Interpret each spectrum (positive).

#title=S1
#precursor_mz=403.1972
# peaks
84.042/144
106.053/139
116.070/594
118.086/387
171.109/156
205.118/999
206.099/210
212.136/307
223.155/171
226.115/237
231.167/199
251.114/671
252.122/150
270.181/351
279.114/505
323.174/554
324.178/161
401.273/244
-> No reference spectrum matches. Formula: undetermined. Small ions: 118.086 C5H12NO2+, 116.070 C5H10NO2+. Eluted at 2.8 min.

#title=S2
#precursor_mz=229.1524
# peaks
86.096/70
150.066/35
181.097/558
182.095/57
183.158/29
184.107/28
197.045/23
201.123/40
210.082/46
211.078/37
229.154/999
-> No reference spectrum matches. Tentative formulas, best first: C11H21N2O3+ (score 0.34, explains 71%). Small ions: 86.096 C5H12N+. Eluted at 2.4 min.

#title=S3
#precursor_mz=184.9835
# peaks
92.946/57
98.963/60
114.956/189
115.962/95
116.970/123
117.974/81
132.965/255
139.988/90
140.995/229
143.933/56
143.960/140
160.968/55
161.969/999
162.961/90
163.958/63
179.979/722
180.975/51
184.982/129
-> Likely inorganic or metal-containing ion. A better scan would help confirm this. Confidence 0.78. Eluted at 10.0 min.

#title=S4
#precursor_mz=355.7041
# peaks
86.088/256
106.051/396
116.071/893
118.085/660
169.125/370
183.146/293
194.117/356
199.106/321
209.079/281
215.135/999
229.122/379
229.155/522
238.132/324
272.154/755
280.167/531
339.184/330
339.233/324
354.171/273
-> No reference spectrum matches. Formula: undetermined. Small ions: 118.085 C5H12NO2+, 116.071 C5H10NO2+. Eluted at 2.9 min.

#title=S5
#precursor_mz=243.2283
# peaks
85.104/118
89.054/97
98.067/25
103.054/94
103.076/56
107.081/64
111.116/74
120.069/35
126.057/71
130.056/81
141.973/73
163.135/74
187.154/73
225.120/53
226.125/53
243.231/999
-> Ion formula probably C15H31O2+. A better scan would help confirm this. Eluted at 7.3 min.

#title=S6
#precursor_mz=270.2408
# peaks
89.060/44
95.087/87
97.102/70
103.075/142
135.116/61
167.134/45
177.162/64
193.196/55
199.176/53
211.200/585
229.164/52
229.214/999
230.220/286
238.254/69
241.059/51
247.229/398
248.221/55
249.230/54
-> Ion formula probably C16H32NO2+. Some main peaks are unassigned, so the spectrum may be mixed. Eluted at 7.0 min.

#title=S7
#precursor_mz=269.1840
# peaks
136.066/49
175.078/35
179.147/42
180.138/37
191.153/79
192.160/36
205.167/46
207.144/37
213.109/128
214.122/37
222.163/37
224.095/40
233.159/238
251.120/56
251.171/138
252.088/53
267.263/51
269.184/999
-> Ion formula probably C14H25N2O3+. A better scan would help confirm this. Eluted at 3.4 min.

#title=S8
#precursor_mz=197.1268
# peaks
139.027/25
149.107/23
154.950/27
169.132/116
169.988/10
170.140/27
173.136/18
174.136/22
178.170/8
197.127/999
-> C10H17N2O2+; most likely C10H16N2O2 as [M+H]+. No structure assigned. A better scan would help confirm this. Confidence 0.73. Eluted at 5.5 min.
Annotated peaks: 149.107: C9H13N2+ | 169.132: C9H17N2O+ | 197.127: C10H17N2O2+ precursor

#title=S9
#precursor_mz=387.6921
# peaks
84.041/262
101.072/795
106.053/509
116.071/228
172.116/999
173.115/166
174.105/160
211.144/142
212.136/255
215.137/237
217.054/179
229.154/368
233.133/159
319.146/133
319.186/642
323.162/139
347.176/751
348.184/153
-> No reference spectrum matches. Formula: undetermined. Small ions: 116.071 C5H10NO2+, 101.072 C4H9N2O+. Eluted at 3.8 min.

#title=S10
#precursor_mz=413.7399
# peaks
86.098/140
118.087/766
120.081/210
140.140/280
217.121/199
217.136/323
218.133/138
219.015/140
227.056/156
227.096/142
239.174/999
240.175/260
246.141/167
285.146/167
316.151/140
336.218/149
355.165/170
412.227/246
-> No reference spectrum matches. Formula: undetermined. Small ions: 118.087 C5H12NO2+, 86.098 C5H12N+. Eluted at 4.0 min.

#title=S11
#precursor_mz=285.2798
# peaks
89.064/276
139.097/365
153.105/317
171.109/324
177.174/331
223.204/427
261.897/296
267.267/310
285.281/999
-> Ion formula probably C18H37O2+. Eluted at 8.4 min.

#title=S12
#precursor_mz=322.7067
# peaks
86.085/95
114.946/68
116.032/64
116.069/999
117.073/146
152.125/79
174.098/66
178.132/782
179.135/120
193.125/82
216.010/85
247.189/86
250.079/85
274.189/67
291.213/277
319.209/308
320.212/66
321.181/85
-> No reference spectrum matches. Formula: undetermined. Small ions: 116.069 C5H10NO2+, 116.032 C4H6NO3+. Eluted at 3.5 min.

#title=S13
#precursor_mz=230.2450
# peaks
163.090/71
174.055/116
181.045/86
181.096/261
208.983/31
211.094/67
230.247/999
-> Ion formula probably C14H32NO+. A better scan would help confirm this. Eluted at 4.7 min.

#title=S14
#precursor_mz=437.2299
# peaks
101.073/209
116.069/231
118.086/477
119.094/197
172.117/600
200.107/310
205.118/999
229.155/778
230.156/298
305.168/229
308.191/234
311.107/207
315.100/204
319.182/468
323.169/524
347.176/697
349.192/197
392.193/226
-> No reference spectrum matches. Formula: undetermined. Mass differences fit C5H7NO3 to 308.191. Small ions: 118.086 C5H12NO2+, 116.069 C5H10NO2+. Eluted at 4.1 min.

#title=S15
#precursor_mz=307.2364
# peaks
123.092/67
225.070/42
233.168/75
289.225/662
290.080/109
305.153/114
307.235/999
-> Ion formula probably C18H31N2O2+. Confidence 0.51. Eluted at 5.5 min.
Annotated peaks: 123.092: C7H11N2+ | 289.225: C18H29N2O+ | 307.235: C18H31N2O2+ precursor

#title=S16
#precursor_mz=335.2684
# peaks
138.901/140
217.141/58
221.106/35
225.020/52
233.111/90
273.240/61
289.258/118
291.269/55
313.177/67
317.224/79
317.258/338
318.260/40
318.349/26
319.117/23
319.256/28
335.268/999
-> Ion formula probably C20H35N2O2+. Eluted at 6.2 min.

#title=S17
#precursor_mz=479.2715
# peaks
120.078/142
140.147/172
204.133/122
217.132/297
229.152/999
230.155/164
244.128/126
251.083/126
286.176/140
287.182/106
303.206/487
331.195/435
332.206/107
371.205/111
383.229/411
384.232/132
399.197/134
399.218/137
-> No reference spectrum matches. Tentative formulas, best first: C20H39N4O9+ (score 0.09, explains 95%). Eluted at 4.4 min.

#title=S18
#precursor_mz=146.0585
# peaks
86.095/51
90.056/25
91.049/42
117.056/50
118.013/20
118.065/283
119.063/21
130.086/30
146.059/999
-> Composition C9H8NO+; not identified further. A better scan would help confirm this. Confidence 0.95. Eluted at 1.0 min.
Annotated peaks: 118.065: C8H8N+ | 146.059: C9H8NO+ precursor

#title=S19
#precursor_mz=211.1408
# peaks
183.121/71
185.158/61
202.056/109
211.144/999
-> Ion formula probably C11H19N2O2+. A better scan would help confirm this. Eluted at 7.5 min.

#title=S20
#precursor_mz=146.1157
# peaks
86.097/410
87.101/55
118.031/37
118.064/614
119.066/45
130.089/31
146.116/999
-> Composition C7H16NO2+; not identified further. Eluted at 1.0 min.

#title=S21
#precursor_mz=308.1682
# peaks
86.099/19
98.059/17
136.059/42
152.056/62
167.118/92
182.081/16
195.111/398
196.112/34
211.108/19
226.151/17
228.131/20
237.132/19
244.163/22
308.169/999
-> Ion formula probably C14H22N5O3+. A better scan would help confirm this. Confidence 0.53. Eluted at 0.8 min.
Annotated peaks: 152.056: C5H6N5O+ | 167.118: C9H15N2O+ | 182.081: C9H12NO3+ | 211.108: C10H15N2O3+ | 228.131: C10H18N3O3+ | 237.132: C11H17N4O2+ | 308.169: C14H22N5O3+ precursor

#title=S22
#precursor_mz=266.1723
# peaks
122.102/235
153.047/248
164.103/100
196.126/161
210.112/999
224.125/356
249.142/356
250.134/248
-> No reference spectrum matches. Formula: undetermined. Mass differences fit C3H6 to 224.125, C4H8 to 210.112. Eluted at 4.5 min.

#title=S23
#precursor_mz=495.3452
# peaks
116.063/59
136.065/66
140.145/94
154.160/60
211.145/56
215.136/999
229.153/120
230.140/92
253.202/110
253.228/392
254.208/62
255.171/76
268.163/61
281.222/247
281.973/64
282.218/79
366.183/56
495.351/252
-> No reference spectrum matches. Formula: undetermined. Small ions: 154.160 C10H20N+, 140.145 C9H18N+. Eluted at 4.4 min.

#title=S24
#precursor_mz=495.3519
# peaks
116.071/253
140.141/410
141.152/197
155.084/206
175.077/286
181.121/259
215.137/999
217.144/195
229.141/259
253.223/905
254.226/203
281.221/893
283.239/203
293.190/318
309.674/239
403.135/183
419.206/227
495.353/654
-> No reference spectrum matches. Formula: undetermined. Small ions: 116.071 C5H10NO2+. Eluted at 4.4 min.

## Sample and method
Organism: Staphylococcus pasteuri
Instrument: maXis
Study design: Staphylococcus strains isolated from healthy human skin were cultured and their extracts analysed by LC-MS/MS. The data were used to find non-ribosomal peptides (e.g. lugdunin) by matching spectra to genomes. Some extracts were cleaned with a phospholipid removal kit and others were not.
Material: bacterial culture supernatant extract
Medium: Tryptic Soy Broth
Extract: methanol
Setting: healthy human skin isolate
Data set: Staphylococcus healthy skin isolates
